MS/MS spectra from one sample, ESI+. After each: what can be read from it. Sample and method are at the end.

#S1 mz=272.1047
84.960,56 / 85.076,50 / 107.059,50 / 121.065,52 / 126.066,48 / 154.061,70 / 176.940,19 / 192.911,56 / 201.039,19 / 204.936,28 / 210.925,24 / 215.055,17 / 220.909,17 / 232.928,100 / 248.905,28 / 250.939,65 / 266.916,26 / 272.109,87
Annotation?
Small ions: 85.076 C4H9N2+. Formula: undetermined. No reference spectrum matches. Eluted at 0.5 min.

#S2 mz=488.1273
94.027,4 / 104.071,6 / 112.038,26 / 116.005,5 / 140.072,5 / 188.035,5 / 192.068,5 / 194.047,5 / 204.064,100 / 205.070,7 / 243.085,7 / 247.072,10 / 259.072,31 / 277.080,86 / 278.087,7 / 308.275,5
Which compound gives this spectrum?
Small ions: 104.071 C4H10NO2+. Formula: undetermined. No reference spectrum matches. Eluted at 0.6 min.

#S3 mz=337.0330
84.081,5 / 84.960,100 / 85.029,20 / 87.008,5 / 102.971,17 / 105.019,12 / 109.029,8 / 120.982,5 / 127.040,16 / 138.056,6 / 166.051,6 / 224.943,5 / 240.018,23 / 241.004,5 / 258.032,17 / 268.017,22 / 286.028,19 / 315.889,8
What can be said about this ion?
Small ions: 109.029 C6H5O2+, 87.008 C3H3O3+, 85.029 C4H5O2+. Formula: undetermined. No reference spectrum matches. Eluted at 0.7 min.

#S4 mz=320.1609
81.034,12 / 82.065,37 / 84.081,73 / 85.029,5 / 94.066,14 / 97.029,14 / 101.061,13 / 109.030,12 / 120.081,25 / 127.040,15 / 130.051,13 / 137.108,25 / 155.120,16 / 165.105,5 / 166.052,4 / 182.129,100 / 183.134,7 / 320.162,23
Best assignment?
Best ion formula, uncertain: C16H22N3O4+. Another ion of the same compound would help confirm this. Eluted at 0.7 min.
Peaks:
- 81.034 C5H5O+
- 82.065 C5H8N+
- 84.081 C5H10N+
- 85.029 C4H5O2+
- 94.066 C6H8N+
- 97.029 C5H5O2+
- 101.061 C5H9O2+
- 120.081 C8H10N+
- 130.051 C5H8NO3+
- 137.108 C8H13N2+
- 182.129 C9H16N3O+
- 320.162 precursor

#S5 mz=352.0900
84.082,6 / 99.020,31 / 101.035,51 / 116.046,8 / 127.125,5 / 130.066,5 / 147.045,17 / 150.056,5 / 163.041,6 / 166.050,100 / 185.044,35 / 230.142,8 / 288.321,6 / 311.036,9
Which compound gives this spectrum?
Small ions: 130.066 C9H8N+, 101.035 C3H5N2O2+, 84.082 C5H10N+. Tentative formulas, best first: C11H19N3O8P+ 0.14. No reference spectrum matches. Eluted at 1.0 min.

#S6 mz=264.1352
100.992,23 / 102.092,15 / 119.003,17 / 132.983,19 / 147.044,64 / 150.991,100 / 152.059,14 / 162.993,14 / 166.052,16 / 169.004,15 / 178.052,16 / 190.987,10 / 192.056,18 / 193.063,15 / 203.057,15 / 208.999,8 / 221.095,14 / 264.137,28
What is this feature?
Small ions: 102.092 C5H12NO+. Formula: undetermined. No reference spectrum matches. Eluted at 1.9 min.

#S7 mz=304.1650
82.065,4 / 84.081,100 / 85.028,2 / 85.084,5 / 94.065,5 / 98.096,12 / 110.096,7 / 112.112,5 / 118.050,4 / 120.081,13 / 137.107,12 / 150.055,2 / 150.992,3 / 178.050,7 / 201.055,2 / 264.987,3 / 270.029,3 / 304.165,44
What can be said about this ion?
Small ions: 137.107 C8H13N2+, 120.081 C8H10N+, 112.112 C7H14N+, 110.096 C7H12N+, 98.096 C6H12N+, 94.065 C6H8N+, 84.081 C5H10N+. Tentative formulas, best first: C16H22N3O3+ 0.14. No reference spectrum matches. Eluted at 2.1 min.

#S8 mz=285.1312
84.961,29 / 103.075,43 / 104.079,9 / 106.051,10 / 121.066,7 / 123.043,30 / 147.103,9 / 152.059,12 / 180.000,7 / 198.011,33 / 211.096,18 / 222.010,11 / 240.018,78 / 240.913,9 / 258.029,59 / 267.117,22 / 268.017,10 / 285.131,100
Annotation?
Small ions: 106.051 C3H8NO3+. Formula: undetermined. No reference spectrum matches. Eluted at 2.2 min.

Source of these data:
Species: Zea mays
Acquired on: Q-Exactive
Preparation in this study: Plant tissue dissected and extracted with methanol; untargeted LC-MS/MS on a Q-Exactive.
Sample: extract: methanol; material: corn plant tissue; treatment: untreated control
Dataset: Corn-Bacillus Interaction V
